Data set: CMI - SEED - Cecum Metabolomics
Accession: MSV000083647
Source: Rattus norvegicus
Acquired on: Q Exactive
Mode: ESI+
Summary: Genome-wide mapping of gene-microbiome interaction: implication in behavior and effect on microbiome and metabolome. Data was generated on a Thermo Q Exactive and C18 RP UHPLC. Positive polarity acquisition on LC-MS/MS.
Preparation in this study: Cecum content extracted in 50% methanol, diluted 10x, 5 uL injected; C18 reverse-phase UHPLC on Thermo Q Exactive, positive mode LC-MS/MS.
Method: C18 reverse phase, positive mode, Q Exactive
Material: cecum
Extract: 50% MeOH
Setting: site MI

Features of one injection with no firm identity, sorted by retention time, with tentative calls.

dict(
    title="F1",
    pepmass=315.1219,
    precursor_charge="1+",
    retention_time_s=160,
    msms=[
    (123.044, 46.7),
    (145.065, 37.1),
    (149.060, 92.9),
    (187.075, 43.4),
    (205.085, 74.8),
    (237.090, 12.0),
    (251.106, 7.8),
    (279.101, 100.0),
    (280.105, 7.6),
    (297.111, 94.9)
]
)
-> [M+H]+ of C18H18O5; a weak lead is 5-Hydroxyenterolactone, O=C1OCC(Cc2cccc(O)c2)C1Cc1cc(O)cc(O)c1 or something close to it.
Possible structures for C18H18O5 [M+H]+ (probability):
- 4-Hydroxyenterolactone, O=C1OCC(Cc2cccc(O)c2)C1Cc1ccc(O)c(O)c1: 14%
- 4'-Hydroxyenterolactone, O=C1OCC(Cc2ccc(O)c(O)c2)C1Cc1cccc(O)c1: 11%
- 5-Hydroxyenterolactone, O=C1OCC(Cc2cccc(O)c2)C1Cc1cc(O)cc(O)c1: 5%
- 2'-Hydroxyenterolactone, O=C1OCC(Cc2cccc(O)c2O)C1Cc1cccc(O)c1: 5%
- 2-Hydroxyenterolactone, O=C1OCC(Cc2cccc(O)c2)C1Cc1cccc(O)c1O: 4%
- not listed: 61%
Peaks:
- m/z 123.044 C7H7O2+
- m/z 145.065 C10H9O+
- m/z 149.060 C9H9O2+
- m/z 187.075 C12H11O2+
- m/z 205.085 C12H13O3+
- m/z 237.090 C16H13O2+
- m/z 251.106 C17H15O2+
- m/z 279.101 C18H15O3+
- m/z 297.111 C18H17O4+

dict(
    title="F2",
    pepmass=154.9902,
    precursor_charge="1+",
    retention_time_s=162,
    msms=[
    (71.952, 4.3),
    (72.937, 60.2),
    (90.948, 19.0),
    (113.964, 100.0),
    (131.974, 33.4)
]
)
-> Reads as inorganic or metal-containing ion.

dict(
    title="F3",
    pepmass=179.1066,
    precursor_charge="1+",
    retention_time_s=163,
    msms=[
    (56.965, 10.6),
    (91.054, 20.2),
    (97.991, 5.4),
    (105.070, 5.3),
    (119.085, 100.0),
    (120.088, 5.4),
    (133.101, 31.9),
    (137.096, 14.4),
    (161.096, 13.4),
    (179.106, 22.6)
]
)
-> Ion C11H15O2+, likely [M+H]+ of C11H14O2; structure open.
Peaks:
- m/z 91.054 C7H7+
- m/z 105.070 C8H9+
- m/z 119.085 C9H11+
- m/z 133.101 C10H13+
- m/z 137.096 C9H13O+
- m/z 161.096 C11H13O+
- m/z 179.106 precursor

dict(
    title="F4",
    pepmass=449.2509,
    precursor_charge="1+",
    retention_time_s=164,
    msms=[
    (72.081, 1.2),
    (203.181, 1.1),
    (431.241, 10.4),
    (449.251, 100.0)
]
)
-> Ion formula C23H38NaO7+; adduct and structure open. This scan alone may not settle the call.
Peaks:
- m/z 431.241 C23H36NaO6+
- m/z 449.251 precursor

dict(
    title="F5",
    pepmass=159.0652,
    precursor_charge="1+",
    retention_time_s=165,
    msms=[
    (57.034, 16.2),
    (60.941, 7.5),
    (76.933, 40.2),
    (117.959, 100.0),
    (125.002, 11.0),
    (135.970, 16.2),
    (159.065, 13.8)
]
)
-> Reads as inorganic or metal-containing ion.

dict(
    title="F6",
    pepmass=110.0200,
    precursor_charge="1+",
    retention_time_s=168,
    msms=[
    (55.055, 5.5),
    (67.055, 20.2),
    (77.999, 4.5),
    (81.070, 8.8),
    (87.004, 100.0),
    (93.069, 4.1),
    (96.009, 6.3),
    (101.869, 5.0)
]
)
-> Likely magnesium adduct ion: MgC2H4N3O+. This scan alone may not settle the call.

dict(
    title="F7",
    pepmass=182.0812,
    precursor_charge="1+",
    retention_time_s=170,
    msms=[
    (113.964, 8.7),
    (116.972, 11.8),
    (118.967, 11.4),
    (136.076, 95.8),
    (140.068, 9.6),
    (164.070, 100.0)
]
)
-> Ion C9H12NO3+, likely [M+H]+ of C9H11NO3; structure open.
Possible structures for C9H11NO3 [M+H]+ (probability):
- Tyrosine, NC(Cc1ccc(O)cc1)C(=O)O: 13%
- not listed: 87%
Peaks:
- m/z 136.076 C8H10NO+
- m/z 164.070 C9H10NO2+

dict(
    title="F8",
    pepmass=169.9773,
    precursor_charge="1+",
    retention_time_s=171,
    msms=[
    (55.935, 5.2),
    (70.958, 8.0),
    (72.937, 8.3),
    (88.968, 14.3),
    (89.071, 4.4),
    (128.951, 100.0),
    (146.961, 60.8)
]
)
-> Reads as inorganic or metal-containing ion.

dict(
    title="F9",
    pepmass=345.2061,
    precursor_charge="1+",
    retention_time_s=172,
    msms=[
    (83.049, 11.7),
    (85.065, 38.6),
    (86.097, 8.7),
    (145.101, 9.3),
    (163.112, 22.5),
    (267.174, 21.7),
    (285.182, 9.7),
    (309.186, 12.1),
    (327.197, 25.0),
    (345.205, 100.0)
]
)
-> Mass differences fit H2O to 327.197, 2 H2O to 309.186. Small ions: 163.112 C11H15O+, 145.101 C11H13+, 86.097 C5H12N+, 85.065 C5H9O+, 83.049 C5H7O+. Possible markers: 86.097 (leucine or isoleucine immonium).

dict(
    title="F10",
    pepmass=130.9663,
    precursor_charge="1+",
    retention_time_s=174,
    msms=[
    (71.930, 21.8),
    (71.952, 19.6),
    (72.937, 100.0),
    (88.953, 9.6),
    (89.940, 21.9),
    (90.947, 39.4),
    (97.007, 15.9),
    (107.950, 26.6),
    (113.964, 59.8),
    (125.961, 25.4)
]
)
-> Reads as inorganic or metal-containing ion.

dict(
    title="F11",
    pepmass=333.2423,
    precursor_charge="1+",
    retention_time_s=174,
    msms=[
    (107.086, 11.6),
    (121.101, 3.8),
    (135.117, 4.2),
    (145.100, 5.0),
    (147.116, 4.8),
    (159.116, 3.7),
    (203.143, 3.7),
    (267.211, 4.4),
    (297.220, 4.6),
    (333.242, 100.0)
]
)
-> [M+H]+ of C21H32O3; a weak lead is Alfaxalone, CC(=O)C1CCC2C3CCC4CC(O)CCC4(C)C3C(=O)CC12C or something close to it. Class: Steroids and steroid derivatives.
Possible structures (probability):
- Alfaxalone, CC(=O)C1CCC2C3CCC4CC(O)CCC4(C)C3C(=O)CC12C as [M+H]+: 44%
- 5beta-dihydrodeoxycorticosterone, CC12CCC(=O)CC1CCC1C2CCC2(C)C(C(=O)CO)CCC12 as [M+H]+: 26%
- CC12CC(=O)C3C(CCC4CCCCC43C)C1CCC2C(=O)CO as [M+H]+: 5%
- Tetrahydrodeoxycortisol, CC12CCC(O)CC1CCC1C2CCC2(C)C1CCC2(O)C(=O)CO as [M+H-H2O]+: 5%
- CC12CCCC=C1CCC1C2CCC2(C)C1CCC2(O)C(=O)CO as [M+H]+: 4%
- not listed: 16%
Peaks:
- m/z 107.086 C8H11+
- m/z 121.101 C9H13+
- m/z 135.117 C10H15+
- m/z 145.100 C11H13+
- m/z 147.116 C11H15+
- m/z 159.116 C12H15+
- m/z 203.143 C14H19O+
- m/z 267.211 C20H27+
- m/z 297.220 C21H29O+
- m/z 333.242 precursor

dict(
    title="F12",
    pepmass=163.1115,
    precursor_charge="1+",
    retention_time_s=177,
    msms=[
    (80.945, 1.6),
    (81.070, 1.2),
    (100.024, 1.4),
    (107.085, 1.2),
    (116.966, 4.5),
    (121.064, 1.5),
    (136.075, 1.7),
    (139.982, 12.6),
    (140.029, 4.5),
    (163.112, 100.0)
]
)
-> Ion formula C11H15O+; adduct and structure open. This scan alone may not settle the call.

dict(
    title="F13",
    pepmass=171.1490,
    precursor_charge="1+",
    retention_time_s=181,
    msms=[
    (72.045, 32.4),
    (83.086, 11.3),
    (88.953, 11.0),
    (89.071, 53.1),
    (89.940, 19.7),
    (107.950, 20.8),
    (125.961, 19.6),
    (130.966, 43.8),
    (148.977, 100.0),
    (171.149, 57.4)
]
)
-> Ion formula probably C9H19N2O+. Some main peaks are unassigned, so the spectrum may be mixed.

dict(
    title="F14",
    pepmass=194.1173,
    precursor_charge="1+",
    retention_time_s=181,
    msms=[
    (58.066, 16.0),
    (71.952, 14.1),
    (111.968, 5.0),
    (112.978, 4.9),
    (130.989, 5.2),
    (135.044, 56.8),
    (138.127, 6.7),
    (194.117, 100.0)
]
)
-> Ion C11H16NO2+, likely [M]+ of C11H16NO2; structure open.
Possible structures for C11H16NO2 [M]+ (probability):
- (4-carboxyphenyl)methyl-trimethylazanium, C[N+](C)(C)Cc1ccc(C(=O)O)cc1: 48%
- (3-carboxyphenyl)methyl-trimethylazanium, C[N+](C)(C)Cc1cccc(C(=O)O)c1: 3%
- not listed: 49%
Peaks:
- m/z 58.066 C3H8N+
- m/z 135.044 C8H7O2+
- m/z 138.127 C9H16N+
- m/z 194.117 precursor

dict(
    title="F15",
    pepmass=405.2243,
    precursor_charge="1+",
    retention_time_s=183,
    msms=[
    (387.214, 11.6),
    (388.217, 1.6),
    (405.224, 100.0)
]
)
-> Ion C21H34NaO6+, likely [M+Na]+ of C21H34O6; structure open.
Possible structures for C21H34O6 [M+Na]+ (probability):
- Sarcostin, CC(O)C1(O)CCC2(O)C3(O)CC=C4CC(O)CCC4(C)C3CC(O)C12C: 16%
- CC(O)C1(O)CCC2(O)C3CC=C4CC(O)CCC4(C)C3C(O)C2(O)C1C: 3%
- not listed: 81%
Peaks:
- m/z 387.214 C21H32NaO5+
- m/z 405.224 precursor

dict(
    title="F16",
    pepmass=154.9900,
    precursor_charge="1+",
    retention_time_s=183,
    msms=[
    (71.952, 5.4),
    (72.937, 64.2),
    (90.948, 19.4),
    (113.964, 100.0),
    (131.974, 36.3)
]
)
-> Reads as inorganic or metal-containing ion.

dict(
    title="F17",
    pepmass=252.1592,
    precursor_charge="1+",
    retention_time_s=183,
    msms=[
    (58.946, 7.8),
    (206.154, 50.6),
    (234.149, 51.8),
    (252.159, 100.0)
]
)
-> Ion C14H22NO3+, likely [M+H]+ of C14H21NO3; structure open.
Possible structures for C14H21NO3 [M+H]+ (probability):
- CCCCN1CCC2C=CCC(C(=O)O)C2C1=O: 11%
- CCc1ccc(OC)c(N(C)C(=O)C(C)(C)O)c1: 5%
- CCN1C(=O)C2C3CC4C(OC1(C(C)C)C42)C3O: 5%
- not listed: 79%
Peaks:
- m/z 206.154 C13H20NO+
- m/z 234.149 C14H20NO2+
- m/z 252.159 precursor

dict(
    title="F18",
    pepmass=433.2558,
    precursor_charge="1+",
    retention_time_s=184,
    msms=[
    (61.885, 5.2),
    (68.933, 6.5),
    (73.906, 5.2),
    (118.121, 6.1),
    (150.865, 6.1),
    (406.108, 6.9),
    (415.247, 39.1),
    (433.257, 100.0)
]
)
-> Ion formula C23H38NaO6+; adduct and structure open. This scan alone may not settle the call.

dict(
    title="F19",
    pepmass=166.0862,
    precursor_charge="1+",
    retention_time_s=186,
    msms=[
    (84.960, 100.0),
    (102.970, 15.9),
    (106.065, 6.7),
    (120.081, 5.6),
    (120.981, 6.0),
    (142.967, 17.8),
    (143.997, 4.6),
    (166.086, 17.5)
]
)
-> Ion formula C9H12NO2+; adduct and structure open. Some main peaks are unassigned, so the spectrum may be mixed.

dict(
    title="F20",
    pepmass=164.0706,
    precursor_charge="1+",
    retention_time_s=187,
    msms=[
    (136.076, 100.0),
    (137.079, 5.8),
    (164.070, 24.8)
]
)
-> Ion formula probably C9H10NO2+. This scan alone may not settle the call.
Peaks:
- m/z 136.076 C8H10NO+
- m/z 164.070 precursor

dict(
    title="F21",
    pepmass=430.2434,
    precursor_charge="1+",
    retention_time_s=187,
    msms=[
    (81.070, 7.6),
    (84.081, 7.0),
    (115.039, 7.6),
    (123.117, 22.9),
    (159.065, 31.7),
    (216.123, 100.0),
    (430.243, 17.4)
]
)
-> [M+H]+ of C21H35NO8, probably COC(=O)CCC(=O)OCCN1C(C)(C)CC(OC(=O)CCC(=O)OC)CC1(C)C. Class: Carboxylic acids and derivatives.
Possible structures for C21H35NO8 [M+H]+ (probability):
- COC(=O)CCC(=O)OCCN1C(C)(C)CC(OC(=O)CCC(=O)OC)CC1(C)C: 76%
- not listed: 24%
Peaks:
- m/z 81.070 C6H9+
- m/z 84.081 C5H10N+ tetrahydropyridinium (piperidine type)
- m/z 115.039 C5H7O3+ (*C(=O)CCC(=O)OC)
- m/z 123.117 C9H15+
- m/z 159.065 C7H11O4+ (*CCOC(=O)CCC(=O)OC)
- m/z 216.123 C10H18NO4+
- m/z 430.243 precursor

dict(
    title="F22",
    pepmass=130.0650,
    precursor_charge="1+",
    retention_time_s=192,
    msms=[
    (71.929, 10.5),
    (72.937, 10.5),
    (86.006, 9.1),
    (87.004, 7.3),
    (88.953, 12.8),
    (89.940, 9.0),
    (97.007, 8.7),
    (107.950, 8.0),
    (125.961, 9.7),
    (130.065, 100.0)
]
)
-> Ion formula probably C9H8N+. This scan alone may not settle the call.

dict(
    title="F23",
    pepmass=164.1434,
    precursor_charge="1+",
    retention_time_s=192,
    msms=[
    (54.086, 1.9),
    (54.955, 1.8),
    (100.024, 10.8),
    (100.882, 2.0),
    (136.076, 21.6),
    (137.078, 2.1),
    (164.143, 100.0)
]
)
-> Ion formula C11H18N+; adduct and structure open.

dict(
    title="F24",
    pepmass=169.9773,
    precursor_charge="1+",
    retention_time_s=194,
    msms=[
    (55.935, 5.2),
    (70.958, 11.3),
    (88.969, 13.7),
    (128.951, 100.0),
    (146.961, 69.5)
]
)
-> Reads as inorganic or metal-containing ion.

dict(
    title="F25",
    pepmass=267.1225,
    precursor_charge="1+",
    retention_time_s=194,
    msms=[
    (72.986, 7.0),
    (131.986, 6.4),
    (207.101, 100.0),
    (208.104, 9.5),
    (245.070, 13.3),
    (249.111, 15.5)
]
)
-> Ion C14H19O5+, likely [M+H]+ of C14H18O5; structure open.
Possible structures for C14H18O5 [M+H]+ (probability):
- Cc1c(C=CCCC(=O)O)oc(CCC(=O)O)c1C (in silico): 17%
- not listed: 83%
Peaks:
- m/z 207.101 C12H15O3+

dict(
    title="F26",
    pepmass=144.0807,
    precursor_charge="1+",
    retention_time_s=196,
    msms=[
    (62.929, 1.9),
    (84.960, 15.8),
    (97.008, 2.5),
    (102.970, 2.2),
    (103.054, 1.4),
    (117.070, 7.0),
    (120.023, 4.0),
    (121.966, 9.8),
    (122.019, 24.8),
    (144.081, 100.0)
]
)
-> Ion formula C10H10N+; adduct and structure open. May be an in-source fragment.

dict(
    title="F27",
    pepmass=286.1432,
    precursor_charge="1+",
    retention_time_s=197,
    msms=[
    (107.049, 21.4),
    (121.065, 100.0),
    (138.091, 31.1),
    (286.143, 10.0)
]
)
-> [M+H]+ of C17H19NO3, probably 3-(4-hydroxyphenyl)-N-[2-(4-hydroxyphenyl)ethyl]propanamide, O=C(CCc1ccc(O)cc1)NCCc1ccc(O)cc1.
Possible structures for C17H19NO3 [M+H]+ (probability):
- 3-(4-hydroxyphenyl)-N-[2-(4-hydroxyphenyl)ethyl]propanamide, O=C(CCc1ccc(O)cc1)NCCc1ccc(O)cc1: 72%
- not listed: 28%
Peaks:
- m/z 107.049 C7H7O+ hydroxybenzyl
- m/z 121.065 C8H9O+ (*CCc1ccc(O)cc1)
- m/z 138.091 C8H12NO+ (*NCCc1ccc(O)cc1)
- m/z 286.143 precursor

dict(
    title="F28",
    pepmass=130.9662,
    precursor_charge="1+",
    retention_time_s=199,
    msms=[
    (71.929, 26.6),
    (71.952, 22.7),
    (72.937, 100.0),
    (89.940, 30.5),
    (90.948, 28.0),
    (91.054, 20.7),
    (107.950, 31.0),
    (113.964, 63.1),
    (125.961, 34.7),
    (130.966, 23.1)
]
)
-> Reads as inorganic or metal-containing ion.

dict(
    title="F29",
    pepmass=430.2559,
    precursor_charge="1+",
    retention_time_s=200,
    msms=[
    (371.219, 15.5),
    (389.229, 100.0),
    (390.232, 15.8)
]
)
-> Ion formula probably C23H37NNaO5+. This ion alone may not settle the call.
Peaks:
- m/z 371.219 C21H32NaO4+
- m/z 389.229 C21H34NaO5+

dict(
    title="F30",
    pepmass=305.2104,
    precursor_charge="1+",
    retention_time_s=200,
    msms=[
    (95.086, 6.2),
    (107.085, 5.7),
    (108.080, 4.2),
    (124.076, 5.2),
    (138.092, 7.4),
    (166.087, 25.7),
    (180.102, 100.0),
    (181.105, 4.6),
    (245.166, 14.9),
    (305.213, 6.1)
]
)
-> Ion formula probably C19H29O3+. This ion alone may not settle the call. Some main peaks are unassigned, so the spectrum may be mixed.

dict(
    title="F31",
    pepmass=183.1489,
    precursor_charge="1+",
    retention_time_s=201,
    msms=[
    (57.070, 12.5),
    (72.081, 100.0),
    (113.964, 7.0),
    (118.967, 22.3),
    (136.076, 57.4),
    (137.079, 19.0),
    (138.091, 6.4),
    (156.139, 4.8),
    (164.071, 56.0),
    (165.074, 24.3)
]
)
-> Ion formula C10H19N2O+; adduct and structure open. Some main peaks are unassigned, so the spectrum may be mixed.

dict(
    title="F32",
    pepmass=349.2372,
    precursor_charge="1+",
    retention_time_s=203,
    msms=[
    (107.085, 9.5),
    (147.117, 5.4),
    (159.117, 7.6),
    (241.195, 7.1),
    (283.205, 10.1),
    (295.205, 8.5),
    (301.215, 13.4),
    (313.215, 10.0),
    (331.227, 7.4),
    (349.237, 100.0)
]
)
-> Tentatively Alfadolone, CC12CC(=O)C3C(CCC4CC(O)CCC43C)C1CCC2C(=O)CO (C21H32O4, [M+H]+). Class: Steroids and steroid derivatives.
Possible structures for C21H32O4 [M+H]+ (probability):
- Alfadolone, CC12CC(=O)C3C(CCC4CC(O)CCC43C)C1CCC2C(=O)CO: 61%
- CC(=O)C1(O)CCC2C3CCC4CC(O)CCC4(C)C3C(=O)CC21C: 7%
- CC12CCCCC1CCC1C2C2CC3(C(O)O2)C(C(=O)CO)CCC13: 5%
- CC12CCC(O)CC1CCC1C2C(=O)CC2(C)C1CCC(=O)C2(C)O: 4%
- not listed: 23%
Peaks:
- m/z 107.085 C8H11+
- m/z 147.117 C11H15+
- m/z 159.117 C12H15+
- m/z 241.195 C18H25+
- m/z 283.205 C20H27O+
- m/z 295.205 C21H27O+
- m/z 301.215 C20H29O2+
- m/z 313.215 C21H29O2+
- m/z 331.227 C21H31O3+
- m/z 349.237 precursor

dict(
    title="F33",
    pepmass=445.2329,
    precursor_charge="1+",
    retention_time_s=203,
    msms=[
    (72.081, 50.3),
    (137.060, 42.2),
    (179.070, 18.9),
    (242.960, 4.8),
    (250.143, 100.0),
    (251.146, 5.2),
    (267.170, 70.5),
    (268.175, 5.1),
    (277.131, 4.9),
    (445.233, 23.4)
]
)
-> Tentatively JBIR-94, COc1cc(CCC(=O)NCCCCNC(=O)CCc2ccc(O)c(OC)c2)ccc1O (C24H32N2O6, [M+H]+).
Possible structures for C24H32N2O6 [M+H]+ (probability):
- JBIR-94, COc1cc(CCC(=O)NCCCCNC(=O)CCc2ccc(O)c(OC)c2)ccc1O: 70%
- not listed: 30%
Peaks:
- m/z 72.081 C4H10N+
- m/z 137.060 C8H9O2+
- m/z 179.070 C10H11O3+
- m/z 250.143 C14H20NO3+
- m/z 267.170 C14H23N2O3+
- m/z 445.233 precursor

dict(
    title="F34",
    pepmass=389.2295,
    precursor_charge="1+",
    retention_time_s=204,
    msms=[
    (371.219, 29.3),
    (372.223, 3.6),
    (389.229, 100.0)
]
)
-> Tentatively Arbaprostil, CCCCCC(C)(O)C=CC1C(O)CC(=O)C1CC=CCCCC(=O)O (C21H34O5, [M+Na]+).
Possible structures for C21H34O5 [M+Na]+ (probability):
- Arbaprostil, CCCCCC(C)(O)C=CC1C(O)CC(=O)C1CC=CCCCC(=O)O: 65%
- Prostaglandin E2 methyl ester, CCCCCC(O)C=CC1C(O)CC(=O)C1CC=CCCCC(=O)OC: 4%
- CCCCCC(O)C=CC1C(CCCCCCC(=O)O)=C(C=O)CC1O: 3%
- not listed: 28%
Peaks:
- m/z 371.219 C21H32NaO4+
- m/z 389.229 precursor
